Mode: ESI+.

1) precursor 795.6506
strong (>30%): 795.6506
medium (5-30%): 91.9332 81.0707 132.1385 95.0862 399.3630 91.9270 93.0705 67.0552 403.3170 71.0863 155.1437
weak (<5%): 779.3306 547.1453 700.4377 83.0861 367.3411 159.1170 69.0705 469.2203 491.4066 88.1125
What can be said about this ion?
Tentative composition C49H88NaO6+. Another ion of the same compound would help confirm this. Observed at 15.4 min.

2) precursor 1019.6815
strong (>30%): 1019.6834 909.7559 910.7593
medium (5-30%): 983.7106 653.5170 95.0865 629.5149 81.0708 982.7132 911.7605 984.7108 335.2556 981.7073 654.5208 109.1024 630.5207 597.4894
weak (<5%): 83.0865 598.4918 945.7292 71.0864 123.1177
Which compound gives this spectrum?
Mass differences fit HCl to 983.7106. By mass alone: 109.1024 C8H13+, 95.0865 C7H11+, 83.0865 C6H11+, 81.0708 C6H9+. No formula scored well. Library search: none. Observed at 15.8 min.

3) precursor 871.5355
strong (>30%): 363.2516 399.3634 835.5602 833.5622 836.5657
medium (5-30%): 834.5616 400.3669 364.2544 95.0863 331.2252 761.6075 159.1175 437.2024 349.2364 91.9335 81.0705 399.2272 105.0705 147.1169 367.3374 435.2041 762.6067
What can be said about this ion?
Mass differences fit HCl to 835.5602. By mass alone: 159.1175 C12H15+, 147.1169 C11H15+, 105.0705 C8H9+, 95.0863 C7H11+, 81.0705 C6H9+. No formula scored well. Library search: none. Observed at 15.5 min.

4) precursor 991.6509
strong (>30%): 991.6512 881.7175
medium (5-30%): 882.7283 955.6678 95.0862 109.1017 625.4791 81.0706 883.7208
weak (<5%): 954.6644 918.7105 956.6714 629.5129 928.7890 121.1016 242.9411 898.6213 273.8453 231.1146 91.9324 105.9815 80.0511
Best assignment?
By mass alone: 121.1016 C9H13+, 109.1017 C8H13+, 95.0862 C7H11+, 81.0706 C6H9+. No formula scored well. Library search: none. Observed at 15.5 min.

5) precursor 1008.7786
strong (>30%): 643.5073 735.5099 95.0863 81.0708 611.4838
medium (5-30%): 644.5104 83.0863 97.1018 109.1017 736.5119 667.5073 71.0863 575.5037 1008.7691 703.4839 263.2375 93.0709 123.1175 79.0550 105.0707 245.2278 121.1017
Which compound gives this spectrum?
By mass alone: 123.1175 C9H15+, 121.1017 C9H13+, 109.1017 C8H13+, 105.0707 C8H9+, 97.1018 C7H13+, 95.0863 C7H11+, 93.0709 C7H9+, 83.0863 C6H11+, 81.0708 C6H9+, 79.0550 C6H7+, 71.0863 C5H11+. No formula scored well. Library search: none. Observed at 15.5 min.

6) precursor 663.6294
strong (>30%): 663.6310 [C43H83O4+ precursor] 57.0708 [C4H9+] 71.0865 [C5H11+] 95.0863 [C7H11+]
medium (5-30%): 85.1022 [C6H13+] 81.0709 [C6H9+] 495.2651 109.1019 [C8H13+] 91.9307 67.0551 [C5H7+] 97.1020 [C7H13+] 83.0863 [C6H11+] 383.1397 69.0708 [C5H9+] 496.2665 327.0799 607.3906
weak (<5%): 521.1838 409.8939 137.1330 [C10H17+] 431.4429 55.0551 [C4H7+]
Which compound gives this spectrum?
Tentative composition C43H83O4+. Observed at 15.7 min.

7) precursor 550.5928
strong (>30%): 550.5928 [C37H76NO+ precursor]
medium (5-30%): 102.1284 [C6H16N+] 88.1127 [C5H14N+] 91.9297
weak (<5%): 103.1318 59.0613 298.3131 [C19H40NO+] 91.9352 280.2061 317.2260 404.1135 57.0709 [C4H9+] 67.9893 82.0423
What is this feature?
[M+H]+ of C37H75NO; a weak lead is N-octadecylnonadecanamide, CCCCCCCCCCCCCCCCCCNC(=O)CCCCCCCCCCCCCCCCCC or something close to it. Likely class: Fatty Acyls. This scan alone may not settle the call. Confidence 0.52. Observed at 15.7 min.
Possible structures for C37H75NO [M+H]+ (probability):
- 19% N-octadecylnonadecanamide, CCCCCCCCCCCCCCCCCCNC(=O)CCCCCCCCCCCCCCCCCC
- 19% N-methyl-N-octadecyloctadecanamide, CCCCCCCCCCCCCCCCCCN(C)C(=O)CCCCCCCCCCCCCCCCC
- 62% not listed

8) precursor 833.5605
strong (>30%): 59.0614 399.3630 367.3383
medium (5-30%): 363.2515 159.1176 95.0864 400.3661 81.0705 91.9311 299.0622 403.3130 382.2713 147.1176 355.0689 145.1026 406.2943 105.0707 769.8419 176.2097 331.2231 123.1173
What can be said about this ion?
By mass alone: 159.1176 C12H15+, 147.1176 C11H15+, 145.1026 C11H13+, 123.1173 C9H15+, 105.0707 C8H9+, 95.0864 C7H11+, 81.0705 C6H9+, 59.0614 C2H7N2+. No formula scored well. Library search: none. Observed at 15.6 min.

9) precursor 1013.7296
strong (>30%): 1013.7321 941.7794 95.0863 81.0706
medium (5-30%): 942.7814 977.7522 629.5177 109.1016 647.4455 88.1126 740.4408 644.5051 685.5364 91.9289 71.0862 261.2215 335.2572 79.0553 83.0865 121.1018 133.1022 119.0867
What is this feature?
Mass differences fit HCl to 977.7522. By mass alone: 133.1022 C10H13+, 121.1018 C9H13+, 119.0867 C9H11+, 109.1016 C8H13+, 95.0863 C7H11+, 88.1126 C5H14N+, 83.0865 C6H11+, 81.0706 C6H9+, 79.0553 C6H7+, 71.0862 C5H11+. No formula scored well. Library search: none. Observed at 15.6 min.

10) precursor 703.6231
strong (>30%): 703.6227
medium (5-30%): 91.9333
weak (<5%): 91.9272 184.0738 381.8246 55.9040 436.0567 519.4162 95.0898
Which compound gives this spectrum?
Composition C43H84NaO5+; not identified further. Another ion of the same compound would help confirm this. Observed at 15.7 min.

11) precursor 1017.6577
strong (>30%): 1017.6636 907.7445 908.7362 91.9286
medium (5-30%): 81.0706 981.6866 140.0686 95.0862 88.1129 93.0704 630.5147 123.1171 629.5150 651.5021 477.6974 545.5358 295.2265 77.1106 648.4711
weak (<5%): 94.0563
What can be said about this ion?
Mass differences fit HCl to 981.6866. By mass alone: 123.1171 C9H15+, 95.0862 C7H11+, 93.0704 C7H9+, 88.1129 C5H14N+, 81.0706 C6H9+. No formula scored well. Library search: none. Observed at 15.6 min.

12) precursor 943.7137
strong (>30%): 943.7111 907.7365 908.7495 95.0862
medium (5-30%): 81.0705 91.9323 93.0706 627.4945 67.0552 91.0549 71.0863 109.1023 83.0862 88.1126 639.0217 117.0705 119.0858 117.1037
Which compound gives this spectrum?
Mass differences fit HCl to 907.7365. By mass alone: 119.0858 C9H11+, 117.1037 C5H13N2O+, 117.0705 C9H9+, 109.1023 C8H13+, 95.0862 C7H11+, 93.0706 C7H9+, 91.0549 C7H7+, 88.1126 C5H14N+, 83.0862 C6H11+, 81.0705 C6H9+, 71.0863 C5H11+, 67.0552 C5H7+. Commonly read as 91.0549 (benzyl or tropylium), though other structures fit. No formula scored well. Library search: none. Observed at 15.6 min.

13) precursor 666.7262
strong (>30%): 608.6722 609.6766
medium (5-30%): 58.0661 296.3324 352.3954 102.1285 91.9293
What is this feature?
By mass alone: 102.1285 C6H16N+, 58.0661 C3H8N+. No formula scored well. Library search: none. Observed at 15.4 min.

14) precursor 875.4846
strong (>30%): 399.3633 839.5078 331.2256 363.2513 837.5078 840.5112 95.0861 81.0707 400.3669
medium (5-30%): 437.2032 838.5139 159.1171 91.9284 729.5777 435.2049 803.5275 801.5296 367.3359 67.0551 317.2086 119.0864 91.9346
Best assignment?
Mass differences fit HCl to 839.5078. By mass alone: 159.1171 C12H15+, 119.0864 C9H11+, 95.0861 C7H11+, 81.0707 C6H9+, 67.0551 C5H7+. No formula scored well. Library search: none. Observed at 15.7 min.

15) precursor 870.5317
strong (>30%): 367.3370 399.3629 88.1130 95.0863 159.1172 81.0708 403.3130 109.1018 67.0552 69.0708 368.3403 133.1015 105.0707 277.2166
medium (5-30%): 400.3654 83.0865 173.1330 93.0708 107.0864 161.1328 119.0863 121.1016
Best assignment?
By mass alone: 173.1330 C13H17+, 161.1328 C12H17+, 159.1172 C12H15+, 133.1015 C10H13+, 121.1016 C9H13+, 119.0863 C9H11+, 109.1018 C8H13+, 107.0864 C8H11+, 105.0707 C8H9+, 95.0863 C7H11+, 93.0708 C7H9+, 88.1130 C5H14N+, 83.0865 C6H11+, 81.0708 C6H9+, 69.0708 C5H9+, 67.0552 C5H7+. No formula scored well. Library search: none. Observed at 15.7 min.

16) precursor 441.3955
strong (>30%): 59.0614 71.0865 [C5H11+] 111.0449 [C6H7O2+] 101.0604 [C5H9O2+] 57.0708 [C4H9+] 129.0550 [C6H9O3+] 147.0653 [C6H11O4+] 91.9286
medium (5-30%): 85.1021 [C6H13+] 91.9348 88.1127 241.1810 [C14H25O3+] 83.0500 [C5H7O+] 55.0551 [C4H7+] 219.8900 130.0469 253.9575 136.8433 241.1509 87.8847
What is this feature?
Likely formula C27H52O4 ([M+H]+, ion C27H53O4+). Likely class: Fatty Acyls. Confidence 0.89. Observed at 15.6 min.
Possible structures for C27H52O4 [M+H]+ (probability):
- 14% CCCCCCCCCCCCCOC(=O)CCCCC(=O)OCCCCCCCC (in silico)
- 86% not listed

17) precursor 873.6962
strong (>30%): 873.6958 [C55H94NaO6+ precursor] 81.0707 [C6H9+] 95.0863 [C7H11+]
medium (5-30%): 363.2512 [C20H36NaO4+] 67.0551 [C5H7+] 575.5060 69.0708 [C5H9+] 837.5132 93.0709 [C7H9+] 399.3619 [C26H48NaO+] 109.1018 [C8H13+] 83.0863 [C6H11+] 79.0550 [C6H7+] 435.2081 121.1020 [C9H13+] 71.0863 [C5H11+] 107.0861 [C8H11+] 88.1129 135.1173 [C10H15+] 835.5601 367.3386 [C27H43+] 577.5175 [C35H70NaO4+]
Identity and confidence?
Tentative composition C55H94NaO6+. Observed at 15.7 min.

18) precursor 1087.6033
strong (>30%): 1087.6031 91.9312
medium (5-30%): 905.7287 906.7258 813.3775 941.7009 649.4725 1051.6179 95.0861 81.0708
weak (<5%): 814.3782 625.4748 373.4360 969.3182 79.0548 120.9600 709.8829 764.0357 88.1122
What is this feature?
By mass alone: 95.0861 C7H11+, 88.1122 C5H14N+, 81.0708 C6H9+, 79.0548 C6H7+. No formula scored well. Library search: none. Observed at 15.5 min.

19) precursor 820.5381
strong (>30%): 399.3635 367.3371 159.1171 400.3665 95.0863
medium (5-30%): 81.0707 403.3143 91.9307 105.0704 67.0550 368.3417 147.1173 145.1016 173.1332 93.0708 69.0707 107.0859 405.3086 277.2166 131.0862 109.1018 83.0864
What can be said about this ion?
By mass alone: 173.1332 C13H17+, 159.1171 C12H15+, 147.1173 C11H15+, 145.1016 C11H13+, 131.0862 C10H11+, 109.1018 C8H13+, 107.0859 C8H11+, 105.0704 C8H9+, 95.0863 C7H11+, 93.0708 C7H9+, 83.0864 C6H11+, 81.0707 C6H9+, 69.0707 C5H9+, 67.0550 C5H7+. No formula scored well. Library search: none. Observed at 15.5 min.

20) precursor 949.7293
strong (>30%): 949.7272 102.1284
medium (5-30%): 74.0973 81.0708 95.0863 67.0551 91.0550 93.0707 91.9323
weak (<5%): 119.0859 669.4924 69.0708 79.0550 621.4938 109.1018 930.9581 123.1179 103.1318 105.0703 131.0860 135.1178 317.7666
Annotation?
Tentative composition C61H98NaO6+. This scan alone may not settle the call. Observed at 15.6 min.

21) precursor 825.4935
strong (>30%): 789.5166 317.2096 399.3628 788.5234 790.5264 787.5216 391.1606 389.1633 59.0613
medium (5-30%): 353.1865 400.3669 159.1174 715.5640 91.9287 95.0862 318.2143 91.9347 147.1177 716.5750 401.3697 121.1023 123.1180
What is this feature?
Mass differences fit HCl to 789.5166. By mass alone: 159.1174 C12H15+, 147.1177 C11H15+, 123.1180 C9H15+, 121.1023 C9H13+, 95.0862 C7H11+, 59.0613 C2H7N2+. No formula scored well. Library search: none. Observed at 15.5 min.

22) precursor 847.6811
strong (>30%): 847.6796 [C53H92NaO6+ precursor] 59.0613
medium (5-30%): 95.0861 [C7H11+] 81.0706 [C6H9+] 67.0552 [C5H7+] 91.9308 121.1018 [C9H13+]
weak (<5%): 624.5696 271.7853 523.8508 727.4931 522.7452 73.0291 [C3H5O2+] 93.0708 [C7H9+] 69.0708 [C5H9+] 59.9381
What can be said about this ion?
Tentative composition C53H92NaO6+. This scan alone may not settle the call. Confidence 0.71. Observed at 15.5 min.

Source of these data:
Species: Homo sapiens
Acquired on: Q-Exactive
Preparation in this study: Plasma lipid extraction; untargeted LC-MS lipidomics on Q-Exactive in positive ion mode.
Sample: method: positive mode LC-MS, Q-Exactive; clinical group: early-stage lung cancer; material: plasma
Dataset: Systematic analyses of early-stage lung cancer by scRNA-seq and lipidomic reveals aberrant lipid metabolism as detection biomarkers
